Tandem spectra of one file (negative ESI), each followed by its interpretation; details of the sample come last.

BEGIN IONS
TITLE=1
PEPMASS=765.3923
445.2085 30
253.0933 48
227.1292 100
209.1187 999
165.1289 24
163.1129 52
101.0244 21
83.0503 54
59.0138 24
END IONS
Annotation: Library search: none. No confident formula. Small ions: 163.1129 C11H15O-, 83.0503 C5H7O-. Collision energy 27.5.

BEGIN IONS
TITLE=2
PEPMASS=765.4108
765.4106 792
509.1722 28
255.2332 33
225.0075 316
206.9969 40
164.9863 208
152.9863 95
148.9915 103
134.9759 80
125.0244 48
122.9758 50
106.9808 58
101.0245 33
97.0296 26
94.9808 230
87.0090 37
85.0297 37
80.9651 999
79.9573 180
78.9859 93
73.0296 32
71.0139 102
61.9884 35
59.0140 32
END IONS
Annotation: Best ion formula, uncertain: C37H65O14S-. Collision energy 27.5.
Peak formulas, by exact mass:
m/z 71.0139 C3H3O2-
m/z 78.9859 CH3O2S-
m/z 80.9651 HO3S-
m/z 94.9808 CH3O3S-
m/z 106.9808 C2H3O3S-
m/z 122.9758 C2H3O4S-
m/z 125.0244 C6H5O3-
m/z 134.9759 C3H3O4S-
m/z 148.9915 C4H5O4S-
m/z 152.9863 C3H5O5S-
m/z 164.9863 C4H5O5S-
m/z 206.9969 C6H7O6S-
m/z 225.0075 C6H9O7S-
m/z 765.4106 C37H65O14S- (precursor)

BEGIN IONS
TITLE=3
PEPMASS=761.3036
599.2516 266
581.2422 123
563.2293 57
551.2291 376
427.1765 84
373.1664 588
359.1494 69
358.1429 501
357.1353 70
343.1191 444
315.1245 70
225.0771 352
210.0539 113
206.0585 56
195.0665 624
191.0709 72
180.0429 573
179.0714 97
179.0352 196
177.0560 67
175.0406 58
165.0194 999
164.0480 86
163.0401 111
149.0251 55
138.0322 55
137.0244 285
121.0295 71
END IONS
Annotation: Best ion formula, uncertain: C38H49O16-. Collision energy 27.5.
Peak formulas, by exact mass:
m/z 121.0295 C7H5O2-
m/z 137.0244 C7H5O3-
m/z 149.0251 C8H5O3-
m/z 163.0401 C9H7O3-
m/z 165.0194 C8H5O4-
m/z 175.0406 C10H7O3-
m/z 177.0560 C10H9O3-
m/z 179.0352 C9H7O4-
m/z 179.0714 C10H11O3-
m/z 180.0429 C9H8O4-•
m/z 191.0709 C11H11O3-
m/z 195.0665 C10H11O4-
m/z 210.0539 C10H10O5-•
m/z 225.0771 C11H13O5-
m/z 315.1245 C18H19O5-
m/z 343.1191 C19H19O6-
m/z 357.1353 C20H21O6-
m/z 358.1429 C20H22O6-•
m/z 359.1494 C20H23O6-
m/z 373.1664 C21H25O6-
m/z 427.1765 C24H27O7-
m/z 551.2291 C31H35O9-
m/z 563.2293 C32H35O9-
m/z 599.2516 C32H39O11-

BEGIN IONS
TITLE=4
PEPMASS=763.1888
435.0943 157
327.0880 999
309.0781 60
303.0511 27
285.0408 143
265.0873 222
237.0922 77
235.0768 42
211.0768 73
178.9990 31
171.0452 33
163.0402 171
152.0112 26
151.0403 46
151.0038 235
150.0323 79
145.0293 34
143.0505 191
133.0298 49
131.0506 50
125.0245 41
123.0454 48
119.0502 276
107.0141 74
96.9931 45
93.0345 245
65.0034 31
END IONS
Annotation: Best ion formula, uncertain: C38H35O17-. Collision energy 27.5.
Peak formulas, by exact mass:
m/z 93.0345 C6H5O-
m/z 96.9931 C4HO3-
m/z 119.0502 C8H7O-
m/z 123.0454 C7H7O2-
m/z 125.0245 C6H5O3-
m/z 131.0506 C9H7O-
m/z 133.0298 C8H5O2-
m/z 143.0505 C10H7O-
m/z 151.0403 C8H7O3-
m/z 163.0402 C9H7O3-
m/z 211.0768 C14H11O2-
m/z 235.0768 C16H11O2-
m/z 237.0922 C16H13O2-
m/z 265.0873 C17H13O3-
m/z 285.0408 C15H9O6-
m/z 309.0781 C18H13O5-
m/z 327.0880 C18H15O6-
m/z 435.0943 C20H19O11-

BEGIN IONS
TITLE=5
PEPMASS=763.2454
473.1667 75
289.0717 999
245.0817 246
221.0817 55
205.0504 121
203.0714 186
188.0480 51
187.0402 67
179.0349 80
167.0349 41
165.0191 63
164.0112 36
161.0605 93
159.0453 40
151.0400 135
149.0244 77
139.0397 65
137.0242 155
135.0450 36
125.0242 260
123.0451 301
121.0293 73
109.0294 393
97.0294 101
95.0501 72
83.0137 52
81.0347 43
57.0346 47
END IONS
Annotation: Best ion formula, uncertain: C36H43O18-. Collision energy 27.5.
Peak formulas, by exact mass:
m/z 57.0346 C3H5O-
m/z 81.0347 C5H5O-
m/z 83.0137 C4H3O2-
m/z 95.0501 C6H7O-
m/z 97.0294 C5H5O2-
m/z 109.0294 C6H5O2-
m/z 121.0293 C7H5O2-
m/z 123.0451 C7H7O2-
m/z 125.0242 C6H5O3-
m/z 137.0242 C7H5O3-
m/z 139.0397 C7H7O3-
m/z 149.0244 C8H5O3-
m/z 151.0400 C8H7O3-
m/z 159.0453 C10H7O2-
m/z 161.0605 C10H9O2-
m/z 165.0191 C8H5O4-
m/z 167.0349 C8H7O4-
m/z 179.0349 C9H7O4-
m/z 187.0402 C11H7O3-
m/z 203.0714 C12H11O3-
m/z 205.0504 C11H9O4-
m/z 221.0817 C12H13O4-
m/z 245.0817 C14H13O4-
m/z 289.0717 C15H13O6-
m/z 473.1667 C21H29O12-

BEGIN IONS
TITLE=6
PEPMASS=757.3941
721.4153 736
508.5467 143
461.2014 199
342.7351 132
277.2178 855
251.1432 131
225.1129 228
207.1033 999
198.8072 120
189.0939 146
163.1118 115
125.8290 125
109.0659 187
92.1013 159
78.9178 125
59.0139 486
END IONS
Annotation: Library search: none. No confident formula. Small ions: 109.0659 C7H9O-, 59.0139 C2H3O2-. Collision energy 27.5.

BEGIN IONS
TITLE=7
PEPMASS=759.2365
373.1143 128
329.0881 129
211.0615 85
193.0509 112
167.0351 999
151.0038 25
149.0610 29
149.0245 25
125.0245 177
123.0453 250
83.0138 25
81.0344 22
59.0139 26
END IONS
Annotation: Best ion formula, uncertain: C33H43O20-. Collision energy 27.5.
Peak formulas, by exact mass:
m/z 123.0453 C7H7O2-
m/z 125.0245 C6H5O3-
m/z 167.0351 C8H7O4-
m/z 193.0509 C10H9O4-
m/z 211.0615 C10H11O5-
m/z 329.0881 C14H17O9-
m/z 373.1143 C16H21O10-

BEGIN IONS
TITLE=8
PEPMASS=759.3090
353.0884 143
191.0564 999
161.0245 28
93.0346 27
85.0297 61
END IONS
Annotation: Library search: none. Tentative formulas, best first: C35H51O18- (100% of fragment height). If C35H51O18-: peaks explained: 353.0884 C16H17O9-, 191.0564 C7H11O6-, 85.0297 C4H5O2-. Collision energy 27.5.

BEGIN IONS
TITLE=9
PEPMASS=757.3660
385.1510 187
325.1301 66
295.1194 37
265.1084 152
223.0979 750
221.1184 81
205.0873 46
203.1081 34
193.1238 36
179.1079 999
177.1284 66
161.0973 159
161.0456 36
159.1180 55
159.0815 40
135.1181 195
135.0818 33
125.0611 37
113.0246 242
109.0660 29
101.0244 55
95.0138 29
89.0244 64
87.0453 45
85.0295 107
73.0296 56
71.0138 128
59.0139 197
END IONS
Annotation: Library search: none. Tentative formulas, best first: C37H57O16- (100% of fragment height). Top candidate: [M-H]- of C37H58O16. If C37H57O16-: main product ions: 385.1510 C18H25O9-, 325.1301 C16H21O7-, 265.1084 C14H17O5-, 223.0979 C12H15O4-, 221.1184 C13H17O3-, 205.0873 C12H13O3-, 179.1079 C11H15O2-, 177.1284 C12H17O-, 161.0973 C11H13O-, 159.1180 C12H15-, 159.0815 C11H11O-, 135.1181 C10H15-, 113.0246 C5H5O3-, 101.0244 C4H5O3-, 89.0244 C3H5O3-, 87.0453 C4H7O2-, 85.0295 C4H5O2-, 73.0296 C3H5O2-, 71.0138 C3H3O2-, 59.0139 C2H3O2-. Collision energy 27.5.

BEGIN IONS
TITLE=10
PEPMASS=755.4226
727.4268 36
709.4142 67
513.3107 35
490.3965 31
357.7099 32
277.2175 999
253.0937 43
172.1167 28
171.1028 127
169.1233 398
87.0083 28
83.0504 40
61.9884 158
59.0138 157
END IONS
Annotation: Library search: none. No confident formula. Small ions: 171.1028 C9H15O3-, 169.1233 C10H17O2-, 59.0138 C2H3O2-. Collision energy 27.5.

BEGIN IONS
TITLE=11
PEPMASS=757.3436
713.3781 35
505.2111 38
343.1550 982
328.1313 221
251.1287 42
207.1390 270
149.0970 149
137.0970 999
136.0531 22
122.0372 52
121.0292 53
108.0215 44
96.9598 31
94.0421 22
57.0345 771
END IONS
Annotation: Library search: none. Tentative formulas, best first: C40H53O14- (90% of fragment height). Top candidate: [M-H]- of C40H54O14. If C40H53O14-: main product ions: 343.1550 C20H23O5-, 251.1287 C14H19O4-, 207.1390 C13H19O2-, 149.0970 C10H13O-, 137.0970 C9H13O-, 121.0292 C7H5O2-, 57.0345 C3H5O-. Collision energy 27.5.

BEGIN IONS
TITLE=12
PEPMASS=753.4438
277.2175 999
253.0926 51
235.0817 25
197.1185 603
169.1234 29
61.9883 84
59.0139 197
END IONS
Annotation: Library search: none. Tentative formulas, best first: C41H61N4O9- (87% of fragment height). Small ions: 59.0139 C2H3O2-. Collision energy 27.5.

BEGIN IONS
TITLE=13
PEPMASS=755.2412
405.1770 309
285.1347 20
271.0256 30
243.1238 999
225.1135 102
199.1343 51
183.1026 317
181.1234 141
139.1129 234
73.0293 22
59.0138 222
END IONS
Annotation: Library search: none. Tentative formulas, best first: C34H43O19- (100% of fragment height). Top candidate: [M-H]- of C34H44O19. If C34H43O19-: assigned ions: 405.1770 C18H29O10-, 243.1238 C12H19O5-, 225.1135 C12H17O4-, 199.1343 C11H19O3-, 183.1026 C10H15O3-, 181.1234 C11H17O2-, 139.1129 C9H15O-, 59.0138 C2H3O2-. Collision energy 27.5.

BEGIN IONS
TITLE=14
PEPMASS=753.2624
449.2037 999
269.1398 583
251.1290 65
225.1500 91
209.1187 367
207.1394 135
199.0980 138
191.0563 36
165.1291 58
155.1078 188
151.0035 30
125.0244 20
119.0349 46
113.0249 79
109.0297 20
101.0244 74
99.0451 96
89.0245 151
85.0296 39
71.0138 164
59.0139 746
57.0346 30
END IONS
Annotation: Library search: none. Tentative formulas, best first: C35H45O18- (100% of fragment height). Top candidate: [M-H]- of C35H46O18. If C35H45O18-: peaks explained: 449.2037 C20H33O11-, 269.1398 C14H21O5-, 251.1290 C14H19O4-, 225.1500 C13H21O3-, 209.1187 C12H17O3-, 207.1394 C13H19O2-, 199.0980 C10H15O4-, 165.1291 C11H17O-, 155.1078 C9H15O2-, 119.0349 C4H7O4-, 113.0249 C5H5O3-, 101.0244 C4H5O3-, 99.0451 C5H7O2-, 89.0245 C3H5O3-, 71.0138 C3H3O2-, 59.0139 C2H3O2-. Collision energy 27.5.

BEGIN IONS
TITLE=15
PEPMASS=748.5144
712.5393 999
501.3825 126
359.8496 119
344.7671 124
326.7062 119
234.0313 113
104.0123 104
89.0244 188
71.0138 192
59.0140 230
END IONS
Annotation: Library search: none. No confident formula. Mass differences fit HCl to 712.5393. Small ions: 89.0244 C3H5O3-, 71.0138 C3H3O2-, 59.0140 C2H3O2-. Commonly read as 89.0244 (lactate), though other structures fit. Collision energy 27.5.

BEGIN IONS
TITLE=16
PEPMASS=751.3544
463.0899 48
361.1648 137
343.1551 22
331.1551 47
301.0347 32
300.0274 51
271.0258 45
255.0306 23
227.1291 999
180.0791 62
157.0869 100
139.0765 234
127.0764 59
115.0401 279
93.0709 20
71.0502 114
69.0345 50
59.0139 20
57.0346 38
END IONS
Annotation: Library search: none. No confident formula. Small ions: 157.0869 C8H13O3-, 127.0764 C7H11O2-, 115.0401 C5H7O3-, 71.0502 C4H7O-. Collision energy 27.5.

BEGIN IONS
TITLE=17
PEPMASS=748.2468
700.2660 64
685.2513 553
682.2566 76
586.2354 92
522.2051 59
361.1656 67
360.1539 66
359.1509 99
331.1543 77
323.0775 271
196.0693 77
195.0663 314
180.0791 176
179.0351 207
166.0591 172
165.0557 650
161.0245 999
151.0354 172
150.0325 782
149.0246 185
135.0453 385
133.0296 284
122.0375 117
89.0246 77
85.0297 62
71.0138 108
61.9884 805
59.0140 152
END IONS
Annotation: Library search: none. Tentative formulas, best first: C35H42NO17- (90% of fragment height). If C35H42NO17-: main product ions: 361.1656 C20H25O6-, 359.1509 C20H23O6-, 323.0775 C15H15O8-, 195.0663 C10H11O4-, 179.0351 C9H7O4-, 165.0557 C9H9O3-, 161.0245 C9H5O3-, 149.0246 C8H5O3-, 135.0453 C8H7O2-, 133.0296 C8H5O2-, 89.0246 C3H5O3-, 85.0297 C4H5O2-, 71.0138 C3H3O2-, 59.0140 C2H3O2-. Collision energy 27.5.

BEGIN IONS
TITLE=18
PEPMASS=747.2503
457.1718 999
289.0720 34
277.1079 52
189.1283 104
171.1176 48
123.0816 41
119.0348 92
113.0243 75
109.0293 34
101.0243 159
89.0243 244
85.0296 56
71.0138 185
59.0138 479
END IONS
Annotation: Best ion formula, uncertain: C36H43O17-. Collision energy 27.5.
Peak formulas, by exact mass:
m/z 59.0138 C2H3O2-
m/z 71.0138 C3H3O2-
m/z 85.0296 C4H5O2-
m/z 89.0243 C3H5O3-
m/z 101.0243 C4H5O3-
m/z 113.0243 C5H5O3-
m/z 119.0348 C4H7O4-
m/z 123.0816 C8H11O-
m/z 171.1176 C13H15-
m/z 189.1283 C13H17O-
m/z 277.1079 C15H17O5-
m/z 457.1718 C21H29O11-

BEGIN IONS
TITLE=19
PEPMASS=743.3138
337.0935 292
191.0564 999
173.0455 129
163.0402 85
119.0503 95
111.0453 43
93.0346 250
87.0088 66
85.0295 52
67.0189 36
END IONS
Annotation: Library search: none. Tentative formulas, best first: C35H51O17- (98% of fragment height). Top candidate: [M-H]- of C35H52O17. If C35H51O17-: fragment formulas: 337.0935 C16H17O8-, 191.0564 C7H11O6-, 173.0455 C7H9O5-, 163.0402 C9H7O3-, 119.0503 C8H7O-, 111.0453 C6H7O2-, 93.0346 C6H5O-, 87.0088 C3H3O3-, 85.0295 C4H5O2-. Collision energy 27.5.

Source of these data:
Study organism: Illicium henryi
Instrument: Q Exactive
Title: Reference metabolome of Illicium henryi, several tissues, redundant spectra removed
